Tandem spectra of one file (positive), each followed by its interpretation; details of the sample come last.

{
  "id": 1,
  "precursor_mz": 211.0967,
  "ms2": [[95.0847, 7, "C7H11+"], [105.0343, 26, "C7H5O+ benzoyl"], [109.1035, 6], [129.0515, 6], [149.0599, 100, "C9H9O2+ (*CCOC(=O)c1ccccc1)"], [151.1168, 7], [162.0020, 6], [165.0866, 5], [165.1279, 5], [175.1432, 6], [192.1879, 6], [193.1242, 9], [193.1591, 5], [199.0628, 5], [211.0982, 18, "C11H15O4+ precursor"]]
}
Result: [M+H]+ of C11H14O4, probably 2-(2-Hydroxyethoxy)ethyl benzoate, O=C(OCCOCCO)c1ccccc1. A better scan would help confirm this. (p = 0.77). Retention 279 s.
Chance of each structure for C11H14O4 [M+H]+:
- 0.77 2-(2-Hydroxyethoxy)ethyl benzoate, O=C(OCCOCCO)c1ccccc1
- 0.23 none of these

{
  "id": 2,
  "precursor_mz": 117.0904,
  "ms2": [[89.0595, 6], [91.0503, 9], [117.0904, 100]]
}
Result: Ion formula probably C6H13O2+. May be an in-source fragment. Retention 279 s.

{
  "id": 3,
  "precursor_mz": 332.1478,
  "ms2": [[138.0258, 4], [149.0601, 100, "C9H9O2+"], [150.0224, 4], [150.0585, 6], [165.0533, 22, "C9H9O3+"], [238.1993, 4], [295.1973, 4], [295.2283, 6], [315.1220, 5, "C18H19O5+"]]
}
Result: Ion formula probably C18H22NO5+. (p = 0.81). Retention 280 s.

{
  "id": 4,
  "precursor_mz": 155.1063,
  "ms2": [[95.0868, 18, "C7H11+"], [109.0821, 38], [109.1026, 100, "C8H13+"], [110.1055, 9], [124.9882, 8], [130.1006, 8], [137.0920, 22], [155.1085, 76]]
}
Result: Likely formula C9H14O2 ([M+H]+, ion C9H15O2+). A better scan would help confirm this. (p = 0.88). Retention 280 s.
Chance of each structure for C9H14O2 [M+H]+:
- 0.35 2-nonen-4-olide, CCCCCC1C=CC(=O)O1
- 0.04 2-butan-2-yl-2,3-dihydropyran-6-one, CCC(C)C1CC=CC(=O)O1
- 0.61 none of these

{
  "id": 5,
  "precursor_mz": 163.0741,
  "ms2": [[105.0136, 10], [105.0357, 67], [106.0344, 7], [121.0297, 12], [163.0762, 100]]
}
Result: Composition C10H11O2+; not identified further. A better scan would help confirm this. Retention 281 s.

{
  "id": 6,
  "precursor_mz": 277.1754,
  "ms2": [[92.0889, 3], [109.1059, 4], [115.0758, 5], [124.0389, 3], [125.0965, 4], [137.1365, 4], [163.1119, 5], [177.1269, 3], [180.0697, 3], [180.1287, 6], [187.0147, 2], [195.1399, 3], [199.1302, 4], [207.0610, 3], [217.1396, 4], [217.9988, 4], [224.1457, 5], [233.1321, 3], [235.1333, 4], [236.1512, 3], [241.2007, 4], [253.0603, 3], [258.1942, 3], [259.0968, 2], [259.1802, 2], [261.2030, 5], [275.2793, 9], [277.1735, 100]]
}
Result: Precursor loses HCl to 241.2007, C6H6 to 199.1302. Retention 282 s.

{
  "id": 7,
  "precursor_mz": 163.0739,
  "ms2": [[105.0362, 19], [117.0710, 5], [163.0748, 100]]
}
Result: Composition C10H11O2+; not identified further. A better scan would help confirm this. Retention 283 s.

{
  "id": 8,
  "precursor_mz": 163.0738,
  "ms2": [[99.9847, 6], [103.0522, 12], [105.0102, 9], [105.0334, 46, "C7H5O+"], [107.0714, 9], [163.0757, 100, "C10H11O2+ precursor"]]
}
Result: Composition C10H11O2+; not identified further. A better scan would help confirm this. (p = 0.91). Retention 287 s.
Chance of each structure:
- 0.19 Benzoylacetone, CC(=O)CC(=O)c1ccccc1 as [M+H]+
- 0.08 Allyl benzoate, C=CCOC(=O)c1ccccc1 as [M+H]+
- 0.07 3-hydroxypropyl benzoate, O=C(OCCCO)c1ccccc1 as [M+H-H2O]+
- 0.66 none of these

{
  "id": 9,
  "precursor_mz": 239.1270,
  "ms2": [[105.0331, 21, "C7H5O+"], [117.0906, 10, "C6H13O2+"], [125.0974, 5, "C8H13O+"], [128.1198, 7], [153.0932, 4], [163.0360, 6], [163.0759, 100, "C10H11O2+"], [163.1126, 5, "C11H15O+"], [164.0631, 7], [168.0555, 4], [220.1753, 7], [221.0863, 5], [221.1591, 5], [239.1252, 34, "C13H19O4+ precursor"]]
}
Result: Ion formula probably C13H19O4+. (p = 0.57). Retention 288 s.
Chance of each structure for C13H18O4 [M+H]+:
- 0.06 1-(1-hydroxypropan-2-yloxy)propan-2-yl benzoate, CC(CO)OCC(C)OC(=O)c1ccccc1
- 0.04 1-(2-hydroxypropoxy)propan-2-yl benzoate, CC(O)COCC(C)OC(=O)c1ccccc1
- 0.90 none of these

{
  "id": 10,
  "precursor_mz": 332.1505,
  "ms2": [[81.0765, 7], [95.0833, 6], [97.0525, 4], [105.0393, 4], [105.0700, 5, "C8H9+"], [109.0640, 4, "C7H9O+"], [109.0926, 6], [113.0796, 6], [127.1159, 5], [149.0599, 100, "C9H9O2+"], [150.0206, 6], [150.0640, 6], [173.0489, 6], [175.0237, 6], [189.1132, 5, "C9H17O4+"], [211.0533, 4], [215.1588, 4], [231.1116, 5], [239.1213, 5], [243.2148, 6], [279.1581, 5], [279.2261, 8], [293.0962, 5], [297.2332, 8], [298.2456, 4], [309.6654, 5], [315.2380, 4], [318.6595, 5]]
}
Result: Likely formula C18H18O5 ([M+NH4]+, ion C18H22NO5+). A better scan would help confirm this. (p = 0.71). Retention 288 s.
Chance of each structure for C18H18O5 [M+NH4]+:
- 0.32 Diethylene glycol dibenzoate, O=C(OCCOCCOC(=O)c1ccccc1)c1ccccc1
- 0.68 none of these

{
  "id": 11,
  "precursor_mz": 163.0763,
  "ms2": [[105.0332, 40, "C7H5O+"], [107.0474, 8, "C7H7O+"], [147.0886, 4], [163.0738, 100, "C10H11O2+ precursor"]]
}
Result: Ion formula probably C10H11O2+. A better scan would help confirm this. (p = 0.85). Retention 289 s.
Chance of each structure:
- 0.24 Benzoylacetone, CC(=O)CC(=O)c1ccccc1 as [M+H]+
- 0.16 Allyl benzoate, C=CCOC(=O)c1ccccc1 as [M+H]+
- 0.04 3-hydroxypropyl benzoate, O=C(OCCCO)c1ccccc1 as [M+H-H2O]+
- 0.56 none of these

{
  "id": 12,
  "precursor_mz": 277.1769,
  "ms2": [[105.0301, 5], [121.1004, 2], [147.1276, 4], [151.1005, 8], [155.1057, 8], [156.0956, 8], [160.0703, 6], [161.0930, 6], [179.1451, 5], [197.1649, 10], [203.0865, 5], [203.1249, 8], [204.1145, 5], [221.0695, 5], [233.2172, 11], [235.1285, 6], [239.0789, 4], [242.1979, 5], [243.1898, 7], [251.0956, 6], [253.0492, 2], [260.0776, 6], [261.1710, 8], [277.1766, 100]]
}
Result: Precursor loses H2S to 243.1898, C3H6 to 235.1285. Retention 289 s.

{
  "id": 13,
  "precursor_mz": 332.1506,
  "ms2": [[83.0509, 6, "C5H7O+"], [88.1170, 6], [149.0042, 8], [149.0596, 100, "C9H9O2+"], [150.0646, 12], [164.0852, 4], [165.1244, 5], [167.1008, 5], [181.1322, 4], [197.0762, 5], [198.0172, 4], [217.1005, 5, "C17H13+"], [225.0458, 5], [227.1919, 4], [266.1260, 5], [279.2291, 10], [295.1900, 5], [295.2346, 4], [297.2431, 8], [303.1114, 12], [315.1560, 7], [321.0750, 5], [321.1227, 8]]
}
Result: Likely formula C18H18O5 ([M+NH4]+, ion C18H22NO5+). A better scan would help confirm this. (p = 0.71). Retention 289 s.
Chance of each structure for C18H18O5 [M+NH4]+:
- 0.32 Diethylene glycol dibenzoate, O=C(OCCOCCOC(=O)c1ccccc1)c1ccccc1
- 0.68 none of these

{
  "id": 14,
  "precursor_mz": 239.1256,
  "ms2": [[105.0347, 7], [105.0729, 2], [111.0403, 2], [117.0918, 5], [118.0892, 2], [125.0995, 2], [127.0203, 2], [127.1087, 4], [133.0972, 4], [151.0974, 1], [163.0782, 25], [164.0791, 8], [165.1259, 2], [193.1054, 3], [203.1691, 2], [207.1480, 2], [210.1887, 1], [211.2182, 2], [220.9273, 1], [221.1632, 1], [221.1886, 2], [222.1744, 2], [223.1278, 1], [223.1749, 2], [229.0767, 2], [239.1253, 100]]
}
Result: Composition C13H19O4+; not identified further. A better scan would help confirm this. Retention 292 s.

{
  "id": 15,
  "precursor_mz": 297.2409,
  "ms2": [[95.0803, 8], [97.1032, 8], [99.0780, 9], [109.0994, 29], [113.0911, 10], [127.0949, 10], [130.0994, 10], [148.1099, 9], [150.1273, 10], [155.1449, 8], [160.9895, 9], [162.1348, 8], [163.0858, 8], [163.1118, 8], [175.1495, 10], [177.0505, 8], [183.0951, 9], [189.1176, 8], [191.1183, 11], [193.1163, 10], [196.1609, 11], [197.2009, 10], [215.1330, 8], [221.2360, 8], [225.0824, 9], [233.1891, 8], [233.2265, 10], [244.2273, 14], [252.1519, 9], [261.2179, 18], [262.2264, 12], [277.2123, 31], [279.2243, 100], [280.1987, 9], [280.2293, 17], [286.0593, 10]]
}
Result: Composition C18H33O3+; not identified further. A better scan would help confirm this. Some main peaks are unassigned, so the spectrum may be mixed. Retention 292 s.

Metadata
Source given for the study: environmental samples
Acquired on: maXis
This injection: material: soil swab near human cadaver; treatment: cadaver decomposition; setting: temperate forest facility; method: reverse phase C18, positive ESI, maXis II
Project: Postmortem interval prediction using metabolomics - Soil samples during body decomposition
